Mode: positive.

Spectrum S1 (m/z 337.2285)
129.069/228 <C10H9+>
133.100/54 <C10H13+>
143.073/74
144.081/790 <C10H10N+>
145.084/114
156.081/999 <C11H10N+>
157.084/157
158.096/144 <C11H12N+>
168.080/131 <C12H10N+>
169.089/69
170.098/76
171.093/145
180.082/310 <C13H10N+>
181.085/104
185.107/102 <C12H13N2+>
186.092/76 <C12H12NO+>
193.086/109
220.114/75
279.158/52
Annotation: Best ion formula, uncertain: C22H29N2O+. This scan alone may not settle the call. Retention 339 s.

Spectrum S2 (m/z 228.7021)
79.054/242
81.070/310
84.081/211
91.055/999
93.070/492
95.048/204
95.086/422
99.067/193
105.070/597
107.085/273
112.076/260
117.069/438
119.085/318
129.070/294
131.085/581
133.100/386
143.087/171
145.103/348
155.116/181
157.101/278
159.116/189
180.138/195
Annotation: Not annotated. Retention 341 s.

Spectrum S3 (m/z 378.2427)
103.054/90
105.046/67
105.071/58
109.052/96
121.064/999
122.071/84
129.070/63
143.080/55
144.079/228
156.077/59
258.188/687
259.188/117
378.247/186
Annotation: Small ions: 129.070 C10H9+, 122.071 C6H8N3+, 103.054 C8H7+. Tentative formulas, best first: C17H36N3O4S+, score 0.10. Retention 350 s.

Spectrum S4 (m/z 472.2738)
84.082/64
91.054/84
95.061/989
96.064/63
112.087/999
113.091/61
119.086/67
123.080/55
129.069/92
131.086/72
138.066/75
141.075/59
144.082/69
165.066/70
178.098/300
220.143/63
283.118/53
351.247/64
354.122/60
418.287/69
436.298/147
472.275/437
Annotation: Neutral losses: HCl to 436.298. Small ions: 138.066 C6H8N3O+, 131.086 C10H11+, 123.080 C8H11O+, 119.086 C9H11+, 112.087 C5H10N3+, 95.061 C5H7N2+, 91.054 C7H7+. Retention 363 s.

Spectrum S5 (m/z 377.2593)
107.087/46
118.067/46
119.086/55 <C9H11+>
129.069/186 <C10H9+>
130.065/43 <C9H8N+>
143.075/75
144.081/743 <C10H10N+>
145.085/82
156.081/999 <C11H10N+>
157.086/121
158.097/150 <C11H12N+>
168.081/167 <C12H10N+>
169.087/100
170.093/75
171.092/208 <C11H11N2+>
180.080/112
181.086/52
185.106/227
186.092/91 <C12H12NO+>
186.115/106 <C12H14N2+•>
193.089/53
224.145/48
Annotation: Likely formula C25H32N2O ([M+H]+, ion C25H33N2O+). Likely class: Steroids and steroid derivatives. Retention 368 s.
Possible structures for C25H32N2O [M+H]+ (probability): 0.22 CN1CCC2(C)C(=CC1=O)CCC1C2CCC2(C)C(c3cccnc3)=CCC12; 0.08 CC12CCC3C(CCC45CC4NC(=O)CCC35C)C1CC=C2c1cccnc1; 0.08 CC1=C2CCC3C4CC=C(c5cccnc5)C4(C)CCC3C2(C)CCC1=NO; 0.04 CC12CCC3C(CCC45CC4C(=NO)CCC35C)C1CC=C2c1cccnc1; 0.04 CN1C(=O)CCCC2(C)C1=CCC1C3CC=C(c4cccnc4)C3(C)CCC12; 0.54 other

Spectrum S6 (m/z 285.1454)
81.070/31
91.053/41
97.063/44
115.054/32
117.070/118 <C9H9+>
135.082/36
143.072/166 <C10H9N+•>
144.081/999 <C10H10N+>
145.084/125
268.085/58
269.091/31
Annotation: Best ion formula, uncertain: C14H17N6O+. Retention 374 s.

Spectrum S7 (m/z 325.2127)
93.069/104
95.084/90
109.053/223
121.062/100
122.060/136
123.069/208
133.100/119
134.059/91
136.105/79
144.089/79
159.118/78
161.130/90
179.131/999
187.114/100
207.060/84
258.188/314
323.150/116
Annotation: Small ions: 122.060 C7H8NO+, 93.069 C7H9+. Retention 376 s.

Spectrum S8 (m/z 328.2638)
95.071/42
108.047/29
109.052/139 <C6H7NO+•>
110.061/30 <C6H8NO+>
120.045/28 <C7H6NO+>
122.059/65 <C7H8NO+>
123.067/144 <C7H9NO+•>
136.112/44 <C9H14N+>
148.077/31 <C9H10NO+>
150.128/24
179.131/663 <C11H17NO+•>
180.135/106
190.122/39 <C12H16NO+>
204.142/21
219.162/28
258.186/229 <C17H24NO+ (C5H10 lost)>
328.264/999 <C22H34NO+ (precursor)>
Annotation: Best ion formula, uncertain: C22H34NO+. Retention 376 s.

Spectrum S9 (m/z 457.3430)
79.055/41 <C6H7+>
84.081/855 <C5H10N+>
91.055/91 <C7H7+>
93.070/59 <C7H9+>
95.086/55 <C7H11+>
105.071/86 <C8H9+>
107.086/53 <C8H11+>
117.070/66 <C9H9+>
119.086/99 <C9H11+>
128.071/50 <C6H10NO2+>
129.070/76 <C10H9+>
129.103/633 <C6H13N2O+>
130.087/999 <C6H12NO2+>
131.087/192 <C10H11+>
133.101/88 <C10H13+>
143.085/90 <C11H11+>
145.102/114 <C11H13+>
147.113/492 <C6H15N2O2+>
157.102/68 <C12H13+>
159.118/67 <C12H15+>
161.133/42 <C12H17+>
457.344/386 <C28H45N2O3+ (precursor)>
Annotation: Tentatively the lipid FA 22:6 amide of lysine (C28H44N2O3, [M+H]+). Retention 381 s.

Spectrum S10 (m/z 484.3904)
105.071/36
115.086/38
116.070/117 <C5H10NO2+>
130.100/37
131.086/82 <C10H11+>
133.101/50 <C10H13+>
156.149/133 <C8H18N3+>
157.104/42
157.133/143 <C8H17N2O+>
158.091/155
174.160/67 <C8H20N3O+>
175.117/136
178.059/35
368.295/999 <C25H38NO+>
369.301/337
426.296/38
439.370/113 <C29H47N2O+ (CH3NO lost)>
456.394/151 <C29H50N3O+ (CO lost)>
466.382/44 <C30H48N3O+ (H2O lost)>
467.365/79 <C30H47N2O2+ (NH3 lost)>
468.369/66
484.391/323 <C30H50N3O2+ (precursor)>
Annotation: Likely formula C30H49N3O2 ([M+H]+, ion C30H50N3O2+). Retention 384 s.
Possible structures for C30H49N3O2 [M+H]+ (probability): 0.13 CCC=CCC=CCC=CCC=CCC=CCC=CCCC(=O)NCCCNCCCCNC=O (in silico); 0.09 CCC=CCC=CCC=CCC=CCC=CCC=CCCC(=O)NCCCCNCCCNC=O (in silico); 0.78 other

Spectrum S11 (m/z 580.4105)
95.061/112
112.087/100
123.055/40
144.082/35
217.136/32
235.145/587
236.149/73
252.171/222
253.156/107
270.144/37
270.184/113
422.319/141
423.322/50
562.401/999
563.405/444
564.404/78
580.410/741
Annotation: Neutral losses: H2O to 562.401. Small ions: 112.087 C5H10N3+, 95.061 C5H7N2+. Retention 386 s.

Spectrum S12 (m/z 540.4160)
96.044/52 <C5H6NO+>
110.095/164
112.112/59 <C7H14N+>
119.086/94 <C9H11+>
123.044/64
124.076/407 <C7H10NO+>
126.091/105 <C7H12NO+>
144.082/183
151.085/82
169.099/102
181.085/65
368.294/108 <C25H38NO+>
380.294/183 <C26H38NO+>
382.311/176 <C26H40NO+>
383.313/57
437.354/693 <C29H45N2O+>
438.359/151
522.404/999 <C33H52N3O2+ (H2O lost)>
523.407/588
524.407/91
538.401/61
540.411/75 <C33H54N3O3+ (precursor)>
Annotation: Best ion formula, uncertain: C33H54N3O3+. Retention 387 s.

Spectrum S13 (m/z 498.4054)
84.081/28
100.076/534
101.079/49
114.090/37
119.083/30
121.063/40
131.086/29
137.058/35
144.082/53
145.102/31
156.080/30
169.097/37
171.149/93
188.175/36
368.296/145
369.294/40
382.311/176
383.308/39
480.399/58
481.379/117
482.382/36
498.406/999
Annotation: Neutral losses: NH3 to 481.379. Small ions: 145.102 C11H13+, 131.086 C10H11+, 100.076 C5H10NO+, 84.081 C5H10N+. Retention 388 s.

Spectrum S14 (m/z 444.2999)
91.055/94 <C7H7+>
93.071/108 <C7H9+>
95.086/57 <C7H11+>
105.069/91 <C8H9+>
107.086/61 <C8H11+>
115.086/234 <C5H11N2O+>
116.071/798
117.072/100
119.085/68 <C9H11+>
129.069/72
131.088/181
133.100/225
143.087/83 <C11H11+>
145.102/169 <C11H13+>
147.116/78 <C11H15+>
157.101/110 <C12H13+>
159.118/102 <C12H15+>
171.117/86 <C13H15+>
185.135/65
199.148/65 <C15H19+>
380.298/67
444.299/999 <C27H39N3NaO+ (precursor)>
Annotation: The ion is C27H39N3NaO+. Another ion of the same compound would help confirm this. Retention 391 s.

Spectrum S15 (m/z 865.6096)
422.317/334 <C27H40N3O+>
423.322/92
444.300/999
445.303/335
446.306/61
Annotation: Best ion formula, uncertain: C54H78N6NaO2+. Another ion of the same compound would help confirm this. Retention 391 s.

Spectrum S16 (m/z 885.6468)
115.087/48 <C5H11N2O+>
116.071/102 <C5H10NO2+>
133.098/57 <C5H13N2O2+>
380.295/38
443.328/999 <C27H43N2O3+>
444.330/320
445.333/37
Annotation: Tentatively the lipid FA 22:6 amide of ornithine (C27H42N2O3, [2M+H]+). Another ion of the same compound would help confirm this. Retention 392 s.

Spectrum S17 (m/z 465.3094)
93.070/63 <C7H9+>
97.065/60 <C6H9O+>
105.072/66
110.070/175
144.079/46 <C8H11NNa+>
155.084/38
156.076/124
221.117/47 <C13H17O3+>
351.229/80 <C22H32NaO2+>
352.231/38
420.288/793 <C26H39NNaO2+ (CH3NO lost)>
421.291/310
448.283/118 <C27H39NNaO3+ (NH3 lost)>
449.282/38
463.266/38
463.297/62
465.310/999 <C27H42N2NaO3+ (precursor)>
Annotation: Tentatively the lipid FA 22:6 amide of ornithine (C27H42N2O3, [M+Na]+). Another ion of the same compound would help confirm this. Retention 393 s.

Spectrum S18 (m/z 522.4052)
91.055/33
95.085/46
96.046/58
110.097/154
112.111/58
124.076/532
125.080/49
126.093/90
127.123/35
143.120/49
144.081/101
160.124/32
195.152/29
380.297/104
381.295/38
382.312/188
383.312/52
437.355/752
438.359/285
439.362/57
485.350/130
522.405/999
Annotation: Small ions: 144.081 C10H10N+, 124.076 C7H10NO+, 110.097 C7H12N+, 95.085 C7H11+. Tentative formulas, best first: C33H52N3O2+, score 0.14. Retention 393 s.

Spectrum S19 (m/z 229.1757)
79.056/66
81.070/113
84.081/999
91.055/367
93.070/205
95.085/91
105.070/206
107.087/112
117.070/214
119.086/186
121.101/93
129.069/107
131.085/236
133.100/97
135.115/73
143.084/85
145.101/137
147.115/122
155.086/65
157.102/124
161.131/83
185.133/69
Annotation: No confident match or formula. Retention 396 s.

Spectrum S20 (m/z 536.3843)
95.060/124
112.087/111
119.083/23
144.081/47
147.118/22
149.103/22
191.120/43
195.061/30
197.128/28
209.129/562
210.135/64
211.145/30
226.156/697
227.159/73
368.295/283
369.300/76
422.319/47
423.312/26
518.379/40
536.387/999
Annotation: Small ions: 144.081 C10H10N+, 112.087 C5H10N3+, 95.060 C5H7N2+. Retention 399 s.

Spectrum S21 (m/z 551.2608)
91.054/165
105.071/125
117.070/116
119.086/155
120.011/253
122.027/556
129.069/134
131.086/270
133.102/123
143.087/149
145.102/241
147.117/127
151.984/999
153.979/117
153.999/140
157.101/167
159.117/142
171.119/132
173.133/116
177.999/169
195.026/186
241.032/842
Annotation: Small ions: 173.133 C13H17+, 159.117 C12H15+, 157.101 C12H13+, 147.117 C11H15+, 145.102 C11H13+, 133.102 C10H13+, 131.086 C10H11+, 129.069 C10H9+, 119.086 C9H11+, 117.070 C9H9+, 105.071 C8H9+, 91.054 C7H7+. Retention 404 s.

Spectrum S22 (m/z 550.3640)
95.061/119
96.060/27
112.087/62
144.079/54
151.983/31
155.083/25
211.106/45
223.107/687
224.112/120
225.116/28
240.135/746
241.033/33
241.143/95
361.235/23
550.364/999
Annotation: Small ions: 112.087 C5H10N3+, 95.061 C5H7N2+. Retention 409 s.

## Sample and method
Mass spectrometer: maXis
Run details: material: synthetic N-acyl amide mixture from C22:6 fatty acid; run type: standard; method: LC-MS/MS positive mode, maXis Q-ToF
Study: Synthetic mixtures of acyl amides
Tags: acyl amides, lipid
